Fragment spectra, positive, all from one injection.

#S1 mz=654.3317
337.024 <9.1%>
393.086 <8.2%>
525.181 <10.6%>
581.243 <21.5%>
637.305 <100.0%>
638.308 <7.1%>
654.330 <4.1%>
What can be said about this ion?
Tentatively CC(C)(C)c1ccc(OP2(=O)OCC3(CO2)COP(=O)(Oc2ccc(C(C)(C)C)cc2C(C)(C)C)OC3)c(C(C)(C)C)c1 (C33H50O8P2, [M+NH4]+). (p = 0.63).
Peak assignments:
- 337.024 = C11H15O8P2+
- 393.086 = C15H23O8P2+
- 525.181 = C25H35O8P2+ loss of C8H19N
- 581.243 = C29H43O8P2+ loss of C4H11N
- 637.305 = C33H51O8P2+ loss of NH3
- 654.330 = precursor
Candidates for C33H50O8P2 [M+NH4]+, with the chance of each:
- CC(C)(C)c1ccc(OP2(=O)OCC3(CO2)COP(=O)(Oc2ccc(C(C)(C)C)cc2C(C)(C)C)OC3)c(C(C)(C)C)c1 (63%)
- not listed (37%)

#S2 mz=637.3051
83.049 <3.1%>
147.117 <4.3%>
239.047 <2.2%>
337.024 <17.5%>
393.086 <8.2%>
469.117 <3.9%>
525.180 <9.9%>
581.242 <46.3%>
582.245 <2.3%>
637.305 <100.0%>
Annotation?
Ion formula probably C33H51O8P2+. (p = 0.58).
Peak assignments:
- 83.049 = C5H7O+
- 147.117 = C11H15+
- 239.047 = C11H12O4P+
- 337.024 = C11H15O8P2+
- 393.086 = C15H23O8P2+
- 469.117 = C21H27O8P2+ loss of C12H24
- 525.180 = C25H35O8P2+ loss of C8H16
- 581.242 = C29H43O8P2+ loss of C4H8
- 637.305 = precursor
Candidates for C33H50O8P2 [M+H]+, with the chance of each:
- CC(C)(C)c1ccc(OP2(=O)OCC3(CO2)COP(=O)(Oc2ccc(C(C)(C)C)cc2C(C)(C)C)OC3)c(C(C)(C)C)c1 (47%)
- not listed (53%)

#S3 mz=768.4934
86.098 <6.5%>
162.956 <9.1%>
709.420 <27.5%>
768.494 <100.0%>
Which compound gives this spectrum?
C40H76KNO8P+; most likely C40H76NO8P as [M+K]+. No structure assigned. Likely class: Glycerophospholipids. This ion alone may not settle the call. (p = 0.83).
Peak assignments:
- 162.956 = C2H5KO4P+
- 709.420 = C37H67KO8P+ loss of C3H9N
- 768.494 = precursor

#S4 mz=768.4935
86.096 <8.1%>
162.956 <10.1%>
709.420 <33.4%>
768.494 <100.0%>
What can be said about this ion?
Ion formula probably C40H76KNO8P+. Likely class: Glycerophospholipids. This ion alone may not settle the call. (p = 0.88).
Peak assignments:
- 86.096 = C5H12N+
- 162.956 = C2H5KO4P+
- 709.420 = C37H67KO8P+ loss of C3H9N
- 768.494 = precursor

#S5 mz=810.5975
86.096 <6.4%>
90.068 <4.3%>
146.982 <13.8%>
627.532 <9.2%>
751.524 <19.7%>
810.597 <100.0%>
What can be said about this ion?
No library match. No confident formula. Losses from the precursor: C3H9N to 751.524. Small ions: 86.096 C5H12N+.

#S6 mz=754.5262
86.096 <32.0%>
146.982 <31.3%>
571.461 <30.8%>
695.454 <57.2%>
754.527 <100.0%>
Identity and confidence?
The ion is C40H76NNaO8P+. The selected precursor is its M+2 isotope peak. (p = 0.96).

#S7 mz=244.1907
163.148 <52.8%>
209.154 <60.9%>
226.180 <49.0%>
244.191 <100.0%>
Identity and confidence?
C13H26NO3+; most likely C13H25NO3 as [M+H]+. No structure assigned. (p = 0.76).
Peak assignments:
- 163.148 = C12H19+ loss of CH7NO3
- 209.154 = C13H21O2+ loss of H2O + NH3
- 226.180 = C13H24NO2+ loss of H2O
- 244.191 = precursor
Candidates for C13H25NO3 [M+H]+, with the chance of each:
- 8-amino-2,4,5-trimethyl-9-oxodecanoic acid, CC(=O)C(N)CCC(C)C(C)CC(C)C(=O)O (11%)
- not listed (89%)

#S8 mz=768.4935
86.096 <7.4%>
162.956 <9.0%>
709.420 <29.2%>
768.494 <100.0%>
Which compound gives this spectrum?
Ion formula probably C40H76KNO8P+. Likely class: Glycerophospholipids. This ion alone may not settle the call. (p = 0.88).
Peak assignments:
- 86.096 = C5H12N+
- 162.956 = C2H5KO4P+
- 709.420 = C37H67KO8P+ loss of C3H9N
- 768.494 = precursor

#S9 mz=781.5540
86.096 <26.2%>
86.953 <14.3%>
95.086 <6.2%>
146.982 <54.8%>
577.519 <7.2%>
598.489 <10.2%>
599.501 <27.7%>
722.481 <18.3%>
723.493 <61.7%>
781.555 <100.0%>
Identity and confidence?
Likely the lipid PC O-34:3;O (C42H80NO8P, [M+Na]+). The selected precursor is its M+1 isotope peak. (p = 0.84).

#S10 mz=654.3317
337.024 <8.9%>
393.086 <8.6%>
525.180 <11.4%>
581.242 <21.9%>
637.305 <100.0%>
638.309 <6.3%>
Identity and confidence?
Tentatively CC(C)(C)c1ccc(OP2(=O)OCC3(CO2)COP(=O)(Oc2ccc(C(C)(C)C)cc2C(C)(C)C)OC3)c(C(C)(C)C)c1 (C33H50O8P2, [M+NH4]+). (p = 0.63).
Peak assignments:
- 337.024 = C11H15O8P2+
- 393.086 = C15H23O8P2+
- 525.180 = C25H35O8P2+ loss of C8H19N
- 581.242 = C29H43O8P2+ loss of C4H11N
- 637.305 = C33H51O8P2+ loss of NH3
Candidates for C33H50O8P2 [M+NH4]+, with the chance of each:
- CC(C)(C)c1ccc(OP2(=O)OCC3(CO2)COP(=O)(Oc2ccc(C(C)(C)C)cc2C(C)(C)C)OC3)c(C(C)(C)C)c1 (63%)
- not listed (37%)

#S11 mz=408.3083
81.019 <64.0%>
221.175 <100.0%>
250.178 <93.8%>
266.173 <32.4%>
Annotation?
Ion formula probably C22H43NNaO4+. (p = 0.55).
Peak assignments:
- 81.019 = CH5O4+
- 221.175 = C11H25O4+ loss of C11H18NNa
- 250.178 = C13H25NNaO2+ loss of C9H18O2
- 266.173 = C13H25NNaO3+ loss of C9H18O

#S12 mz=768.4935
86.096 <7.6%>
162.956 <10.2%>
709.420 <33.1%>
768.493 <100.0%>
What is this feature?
Ion formula probably C40H76KNO8P+. This ion alone may not settle the call. (p = 0.88).
Peak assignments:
- 86.096 = C5H12N+
- 162.956 = C2H5KO4P+
- 709.420 = C37H67KO8P+ loss of C3H9N
- 768.493 = precursor

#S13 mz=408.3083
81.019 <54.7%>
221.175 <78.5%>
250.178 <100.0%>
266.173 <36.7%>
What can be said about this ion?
Ion formula probably C22H43NNaO4+. (p = 0.63).
Peak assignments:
- 81.019 = CH5O4+
- 221.175 = C11H25O4+ loss of C11H18NNa
- 250.178 = C13H25NNaO2+ loss of C9H18O2
- 266.173 = C13H25NNaO3+ loss of C9H18O

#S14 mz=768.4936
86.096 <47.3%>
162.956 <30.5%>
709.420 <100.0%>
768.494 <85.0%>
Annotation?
C40H76KNO8P+; most likely C40H76NO8P as [M+K]+. No structure assigned. Likely class: Glycerophospholipids. This ion alone may not settle the call. (p = 0.83).
Peak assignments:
- 86.096 = C5H12N+
- 162.956 = C2H5KO4P+
- 709.420 = C37H67KO8P+ loss of C3H9N
- 768.494 = precursor

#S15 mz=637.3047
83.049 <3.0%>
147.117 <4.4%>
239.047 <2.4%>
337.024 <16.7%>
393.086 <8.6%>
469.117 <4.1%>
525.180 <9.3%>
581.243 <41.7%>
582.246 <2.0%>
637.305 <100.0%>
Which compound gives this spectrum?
Ion formula probably C33H51O8P2+. (p = 0.58).
Peak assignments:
- 83.049 = C5H7O+
- 147.117 = C11H15+
- 239.047 = C11H12O4P+
- 337.024 = C11H15O8P2+
- 393.086 = C15H23O8P2+
- 469.117 = C21H27O8P2+ loss of C12H24
- 525.180 = C25H35O8P2+ loss of C8H16
- 581.243 = C29H43O8P2+ loss of C4H8
- 637.305 = precursor
Candidates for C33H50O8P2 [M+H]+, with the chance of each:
- CC(C)(C)c1ccc(OP2(=O)OCC3(CO2)COP(=O)(Oc2ccc(C(C)(C)C)cc2C(C)(C)C)OC3)c(C(C)(C)C)c1 (47%)
- not listed (53%)

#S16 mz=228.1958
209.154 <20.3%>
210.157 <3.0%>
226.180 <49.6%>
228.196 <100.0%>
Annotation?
The ion is C13H26NO2+.

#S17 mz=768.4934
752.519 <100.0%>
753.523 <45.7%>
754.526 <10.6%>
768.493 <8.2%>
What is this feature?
The ion is C40H76KNO8P+. This ion alone may not settle the call. Much of the strong signal is not assigned to this ion.

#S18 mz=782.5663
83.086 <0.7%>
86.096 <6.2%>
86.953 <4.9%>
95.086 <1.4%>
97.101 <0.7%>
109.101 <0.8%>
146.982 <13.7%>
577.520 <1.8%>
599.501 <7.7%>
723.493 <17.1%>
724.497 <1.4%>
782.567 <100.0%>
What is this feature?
Likely the lipid PC 34:1 (C42H82NO8P, [M+Na]+). (p = 0.80).
Peak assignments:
- 83.086 = C6H11+
- 86.096 = C5H12N+
- 95.086 = C7H11+
- 97.101 = C7H13+
- 109.101 = C8H13+
- 146.982 = C2H5NaO4P+
- 577.520 = C37H69O4+
- 599.501 = C37H68NaO4+ loss of C5H14NO4P
- 723.493 = C39H73NaO8P+ loss of C3H9N
- 782.567 = precursor

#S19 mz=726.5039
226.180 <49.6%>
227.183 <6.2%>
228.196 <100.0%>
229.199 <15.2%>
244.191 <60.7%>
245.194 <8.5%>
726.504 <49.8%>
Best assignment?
Lipid PC 30:1 (C38H74NO8P, [M+Na]+); chains and positions are not fixed. This scan alone may not settle the call. (p = 0.91).
Peak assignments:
- 226.180 = C13H24NO2+
- 228.196 = C13H26NO2+
- 244.191 = C13H26NO3+
- 726.504 = precursor
